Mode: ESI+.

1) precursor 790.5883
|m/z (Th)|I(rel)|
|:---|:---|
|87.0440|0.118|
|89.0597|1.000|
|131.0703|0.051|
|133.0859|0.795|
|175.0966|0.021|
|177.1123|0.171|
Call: Tentative composition C39H84NO14+. (p = 0.58). Observed at 894 s.
Candidates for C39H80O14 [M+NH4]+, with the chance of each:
- 47% CCCCCCCCCCCCCOCCOCCOCCOCCOCCOCCOCCOCCOCCOCCOCCOCCOCCO
- 53% none of these
Peaks:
- 87.0440 C4H7O2+
- 89.0597 C4H9O2+
- 131.0703 C6H11O3+
- 133.0859 C6H13O3+
- 177.1123 C8H17O4+

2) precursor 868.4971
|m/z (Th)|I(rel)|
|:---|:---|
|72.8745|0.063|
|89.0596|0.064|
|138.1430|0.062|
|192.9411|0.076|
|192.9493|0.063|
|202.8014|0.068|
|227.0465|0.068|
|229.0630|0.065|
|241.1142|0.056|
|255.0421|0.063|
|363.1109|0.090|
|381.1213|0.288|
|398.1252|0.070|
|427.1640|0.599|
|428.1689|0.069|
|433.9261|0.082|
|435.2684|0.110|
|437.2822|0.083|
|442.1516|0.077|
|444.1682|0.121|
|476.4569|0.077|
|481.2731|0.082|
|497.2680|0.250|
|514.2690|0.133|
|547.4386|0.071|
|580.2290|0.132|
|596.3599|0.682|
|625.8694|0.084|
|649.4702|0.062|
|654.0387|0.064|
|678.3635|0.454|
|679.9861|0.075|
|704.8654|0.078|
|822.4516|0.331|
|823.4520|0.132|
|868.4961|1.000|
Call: Low-mass fragments fit 89.0596 C4H9O2+. Observed at 939 s.

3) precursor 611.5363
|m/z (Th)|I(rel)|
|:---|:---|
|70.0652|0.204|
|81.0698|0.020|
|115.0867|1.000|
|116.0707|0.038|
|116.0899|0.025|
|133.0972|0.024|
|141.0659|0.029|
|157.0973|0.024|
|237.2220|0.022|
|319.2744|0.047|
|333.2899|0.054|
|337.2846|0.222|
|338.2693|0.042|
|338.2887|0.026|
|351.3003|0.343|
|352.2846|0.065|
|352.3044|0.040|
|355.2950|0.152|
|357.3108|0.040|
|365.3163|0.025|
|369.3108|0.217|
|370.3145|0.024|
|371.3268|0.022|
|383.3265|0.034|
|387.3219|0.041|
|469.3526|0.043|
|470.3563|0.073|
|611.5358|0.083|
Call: Ion C36H71N2O5+, likely [M+H]+ of C36H70N2O5; structure open. (p = 0.99). Observed at 888 s.
Candidates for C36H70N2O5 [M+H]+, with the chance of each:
- 9% CCCCCCCCCCCCCCCC(=O)OC(CCCCCCC)CCCCCCC(=O)NC(CCCN)C(=O)O
- 4% CCCCCCCCCCCCCC(CC(=O)NC(CCCN)C(=O)O)OC(=O)CCCCCCCCCCCC(C)C (in silico)
- 87% none of these
Peaks:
- 70.0652 C4H8N+
- 115.0867 C5H11N2O+
- 319.2744 C20H35N2O+
- 333.2899 C21H37N2O+
- 337.2846 C20H37N2O2+
- 338.2693 C20H36NO3+
- 351.3003 C21H39N2O2+
- 352.2846 C21H38NO3+
- 355.2950 C20H39N2O3+
- 357.3108 C20H41N2O3+
- 369.3108 C21H41N2O3+
- 387.3219 C21H43N2O4+
- 611.5358 C36H71N2O5+ precursor

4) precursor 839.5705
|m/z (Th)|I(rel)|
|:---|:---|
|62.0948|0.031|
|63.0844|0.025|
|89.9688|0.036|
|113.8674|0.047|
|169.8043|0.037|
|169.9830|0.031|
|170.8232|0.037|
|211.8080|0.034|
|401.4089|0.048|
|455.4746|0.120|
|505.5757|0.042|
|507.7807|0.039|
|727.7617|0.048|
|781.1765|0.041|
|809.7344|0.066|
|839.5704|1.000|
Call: Tentative composition C41H84NaO15+. This ion alone may not settle the call. Observed at 894 s.

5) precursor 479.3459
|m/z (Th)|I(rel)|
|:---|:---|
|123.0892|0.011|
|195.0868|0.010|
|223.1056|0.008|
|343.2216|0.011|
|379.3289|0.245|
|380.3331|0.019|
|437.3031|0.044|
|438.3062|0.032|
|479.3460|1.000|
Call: Ion C25H48N2NaO5+, likely [M+Na]+ of C25H48N2O5; structure open. This ion alone may not settle the call. (p = 0.81). Observed at 862 s.
Peaks:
- 123.0892 C5H12N2Na+
- 379.3289 C21H44N2NaO2+
- 479.3460 C25H48N2NaO5+ precursor

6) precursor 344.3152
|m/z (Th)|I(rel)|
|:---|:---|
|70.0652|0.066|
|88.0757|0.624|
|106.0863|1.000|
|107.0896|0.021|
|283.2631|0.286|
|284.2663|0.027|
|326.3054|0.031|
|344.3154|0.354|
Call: [M+H]+ of C20H41NO3; probably N,N-bis(2-hydroxyethyl)hexadecanamide, CCCCCCCCCCCCCCCC(=O)N(CCO)CCO or a near isomer. (p = 0.78). Observed at 890 s.
Candidates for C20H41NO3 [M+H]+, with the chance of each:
- 78% N,N-bis(2-hydroxyethyl)hexadecanamide, CCCCCCCCCCCCCCCC(=O)N(CCO)CCO
- 22% none of these
Peaks:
- 70.0652 C4H8N+
- 88.0757 C4H10NO+
- 106.0863 C4H12NO2+
- 283.2631 C18H35O2+ (C2H7NO lost)
- 344.3154 C20H42NO3+ precursor

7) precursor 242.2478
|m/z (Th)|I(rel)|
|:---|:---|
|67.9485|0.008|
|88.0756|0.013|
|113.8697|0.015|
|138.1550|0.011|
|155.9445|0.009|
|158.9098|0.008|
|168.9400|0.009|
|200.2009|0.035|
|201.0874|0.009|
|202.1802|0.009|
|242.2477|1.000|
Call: Tentative composition C15H32NO+. Observed at 875 s.

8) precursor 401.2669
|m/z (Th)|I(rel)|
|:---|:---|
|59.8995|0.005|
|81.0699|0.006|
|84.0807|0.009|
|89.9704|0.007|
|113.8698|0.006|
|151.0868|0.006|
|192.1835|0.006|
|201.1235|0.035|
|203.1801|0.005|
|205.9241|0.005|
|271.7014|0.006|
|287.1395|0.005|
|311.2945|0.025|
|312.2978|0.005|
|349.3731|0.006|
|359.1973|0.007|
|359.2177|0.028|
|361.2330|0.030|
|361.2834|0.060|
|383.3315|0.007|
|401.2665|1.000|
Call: Low-mass fragments fit 151.0868 C8H11N2O+, 84.0807 C5H10N+, 81.0699 C6H9+. Observed at 876 s.

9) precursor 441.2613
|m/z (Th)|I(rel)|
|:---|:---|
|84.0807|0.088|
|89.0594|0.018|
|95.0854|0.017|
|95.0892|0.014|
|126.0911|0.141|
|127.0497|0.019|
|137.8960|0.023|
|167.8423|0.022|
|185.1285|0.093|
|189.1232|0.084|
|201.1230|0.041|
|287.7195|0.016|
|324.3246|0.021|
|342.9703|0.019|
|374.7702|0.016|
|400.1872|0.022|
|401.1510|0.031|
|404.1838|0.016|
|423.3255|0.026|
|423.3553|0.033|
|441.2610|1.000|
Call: Low-mass fragments fit 127.0497 C5H7N2O2+, 95.0854 C7H11+, 89.0594 C4H9O2+, 84.0807 C5H10N+. Commonly read as 84.0807 (lysine or pipecolate immonium), though other structures fit. Observed at 905 s.

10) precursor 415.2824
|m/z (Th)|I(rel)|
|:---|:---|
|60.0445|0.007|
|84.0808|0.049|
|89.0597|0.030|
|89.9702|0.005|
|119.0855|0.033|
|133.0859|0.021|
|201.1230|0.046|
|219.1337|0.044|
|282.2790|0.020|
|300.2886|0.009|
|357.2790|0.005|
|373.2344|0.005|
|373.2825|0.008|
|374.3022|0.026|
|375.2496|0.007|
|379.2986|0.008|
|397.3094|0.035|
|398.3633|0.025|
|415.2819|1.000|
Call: Precursor loses C3H6 to 373.2344. Low-mass fragments fit 133.0859 C6H13O3+, 119.0855 C9H11+, 89.0597 C4H9O2+, 84.0808 C5H10N+, 60.0445 C2H6NO+. Commonly read as 133.0859 (polyethylene glycol unit), 89.0597 (polyethylene glycol unit), 84.0808 (lysine or pipecolate immonium), though other structures fit. Observed at 900 s.

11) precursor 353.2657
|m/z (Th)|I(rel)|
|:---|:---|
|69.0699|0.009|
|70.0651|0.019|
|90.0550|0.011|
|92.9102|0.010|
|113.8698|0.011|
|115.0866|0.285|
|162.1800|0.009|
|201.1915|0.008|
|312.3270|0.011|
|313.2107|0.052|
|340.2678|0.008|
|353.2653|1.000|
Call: Low-mass fragments fit 115.0866 C5H11N2O+, 70.0651 C4H8N+. Ranked ion formulas (unconfirmed): C17H33N6O2+ (score 0.11, explains 52%). Observed at 946 s.

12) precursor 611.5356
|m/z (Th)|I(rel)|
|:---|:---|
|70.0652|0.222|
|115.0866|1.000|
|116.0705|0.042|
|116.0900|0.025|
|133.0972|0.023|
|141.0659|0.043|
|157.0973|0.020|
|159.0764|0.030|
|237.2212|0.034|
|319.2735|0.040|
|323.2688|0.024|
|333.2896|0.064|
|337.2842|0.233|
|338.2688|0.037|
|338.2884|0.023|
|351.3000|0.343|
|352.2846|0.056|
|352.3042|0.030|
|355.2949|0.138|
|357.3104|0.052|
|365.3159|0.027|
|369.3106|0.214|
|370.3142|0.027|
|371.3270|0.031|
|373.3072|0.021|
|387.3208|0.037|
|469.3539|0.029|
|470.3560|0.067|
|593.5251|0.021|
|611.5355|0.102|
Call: Ion C36H71N2O5+, likely [M+H]+ of C36H70N2O5; structure open. (p = 0.99). Observed at 909 s.
Candidates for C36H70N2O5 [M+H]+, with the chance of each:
- 9% CCCCCCCCCCCCCCCC(=O)OC(CCCCCCC)CCCCCCC(=O)NC(CCCN)C(=O)O
- 4% CCCCCCCCCCCCCC(CC(=O)NC(CCCN)C(=O)O)OC(=O)CCCCCCCCCCCC(C)C (in silico)
- 87% none of these
Peaks:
- 70.0652 C4H8N+
- 115.0866 C5H11N2O+
- 116.0705 C5H10NO2+
- 141.0659 C6H9N2O2+
- 333.2896 C21H37N2O+
- 337.2842 C20H37N2O2+
- 351.3000 C21H39N2O2+
- 352.2846 C21H38NO3+
- 355.2949 C20H39N2O3+
- 357.3104 C20H41N2O3+
- 369.3106 C21H41N2O3+
- 611.5355 C36H71N2O5+ precursor

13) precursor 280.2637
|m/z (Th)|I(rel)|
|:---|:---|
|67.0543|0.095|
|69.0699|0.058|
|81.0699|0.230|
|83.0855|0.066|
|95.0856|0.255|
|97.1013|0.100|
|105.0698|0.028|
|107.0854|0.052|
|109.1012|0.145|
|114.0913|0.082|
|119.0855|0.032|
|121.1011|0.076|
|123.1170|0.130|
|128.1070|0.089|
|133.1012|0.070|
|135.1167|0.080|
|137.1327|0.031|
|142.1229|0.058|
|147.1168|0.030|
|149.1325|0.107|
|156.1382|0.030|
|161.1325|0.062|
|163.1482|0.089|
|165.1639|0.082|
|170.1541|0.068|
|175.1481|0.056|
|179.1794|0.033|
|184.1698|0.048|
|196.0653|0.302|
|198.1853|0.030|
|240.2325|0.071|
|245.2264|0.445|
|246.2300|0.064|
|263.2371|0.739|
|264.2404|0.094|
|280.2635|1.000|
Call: Tentatively the lipid FA 18:2 amide (C18H33NO, [M+H]+). (p = 0.59). Observed at 876 s.
Peaks:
- 67.0543 C5H7+
- 69.0699 C5H9+
- 81.0699 C6H9+
- 83.0855 C6H11+
- 95.0856 C7H11+
- 97.1013 C7H13+
- 107.0854 C8H11+
- 109.1012 C8H13+
- 114.0913 C6H12NO+
- 119.0855 C9H11+
- 121.1011 C9H13+
- 123.1170 C9H15+
- 128.1070 C7H14NO+
- 133.1012 C10H13+
- 135.1167 C10H15+
- 137.1327 C10H17+
- 142.1229 C8H16NO+
- 147.1168 C11H15+
- 149.1325 C11H17+
- 156.1382 C9H18NO+
- 163.1482 C12H19+
- 165.1639 C12H21+
- 170.1541 C10H20NO+
- 179.1794 C13H23+
- 184.1698 C11H22NO+ (C7H12 lost)
- 198.1853 C12H24NO+ (C6H10 lost)
- 240.2325 C15H30NO+ (C3H4 lost)
- 245.2264 C18H29+ (H2O + NH3 lost)
- 263.2371 C18H31O+ (NH3 lost)
- 280.2635 C18H34NO+ precursor

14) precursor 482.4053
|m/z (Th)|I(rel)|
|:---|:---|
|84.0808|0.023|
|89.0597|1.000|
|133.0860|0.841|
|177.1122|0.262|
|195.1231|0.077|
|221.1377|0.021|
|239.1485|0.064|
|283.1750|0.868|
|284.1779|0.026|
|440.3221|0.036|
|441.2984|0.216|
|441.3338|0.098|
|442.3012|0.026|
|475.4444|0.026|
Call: Ion C25H56NO7+, likely [M+NH4]+ of C25H52O7; structure open. Likely class: Organooxygen compounds. (p = 0.87). Observed at 897 s.
Candidates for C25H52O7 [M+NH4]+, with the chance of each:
- 27% CCCCCCCCCCCCCOCCOCCOCCOCCOCCOCCO
- 8% CCCCCCCCCCCC(C)OCCOCCOCCOCCOCCOCCO (in silico)
- 65% none of these
Peaks:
- 195.1231 C8H19O5+
- 239.1485 C10H23O6+
- 283.1750 C12H27O7+

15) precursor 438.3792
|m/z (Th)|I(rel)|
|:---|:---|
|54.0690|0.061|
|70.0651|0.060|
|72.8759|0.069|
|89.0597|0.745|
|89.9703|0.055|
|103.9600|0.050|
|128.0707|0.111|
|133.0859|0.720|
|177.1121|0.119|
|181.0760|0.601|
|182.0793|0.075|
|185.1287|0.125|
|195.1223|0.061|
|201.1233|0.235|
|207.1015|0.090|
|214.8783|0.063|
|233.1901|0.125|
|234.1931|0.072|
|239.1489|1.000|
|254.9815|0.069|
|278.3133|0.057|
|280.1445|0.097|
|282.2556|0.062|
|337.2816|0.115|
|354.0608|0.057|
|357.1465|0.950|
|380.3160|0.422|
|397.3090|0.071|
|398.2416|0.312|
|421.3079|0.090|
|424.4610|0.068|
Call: Tentative composition C23H52NO6+. (p = 0.58). Observed at 904 s.
Peaks:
- 195.1223 C8H19O5+
- 233.1901 C16H25O+
- 239.1489 C10H23O6+

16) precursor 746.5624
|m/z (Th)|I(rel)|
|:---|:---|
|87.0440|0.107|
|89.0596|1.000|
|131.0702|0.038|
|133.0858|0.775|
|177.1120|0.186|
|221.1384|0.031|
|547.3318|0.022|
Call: Ion C37H80NO13+, likely [M+NH4]+ of C37H76O13; structure open. Likely class: Organooxygen compounds. (p = 0.89). Observed at 907 s.
Candidates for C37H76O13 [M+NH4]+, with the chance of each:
- 46% CCCCCCCCCCCCCOCCOCCOCCOCCOCCOCCOCCOCCOCCOCCOCCOCCO
- 4% CC(C)CCCCCCCCCCOCCOCCOCCOCCOCCOCCOCCOCCOCCOCCOCCOCCO
- 50% none of these
Peaks:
- 87.0440 C4H7O2+
- 89.0596 C4H9O2+
- 133.0858 C6H13O3+
- 177.1120 C8H17O4+

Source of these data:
Source: Micromonospora chokoriensis
MS platform: Q Exactive
Method: Q Exactive
Medium: A1 agar
Extract: Bligh and Dyer extraction, lower layer, methanol reconstituted
Title: Micromonospora DesFerrioxamines
MassIVE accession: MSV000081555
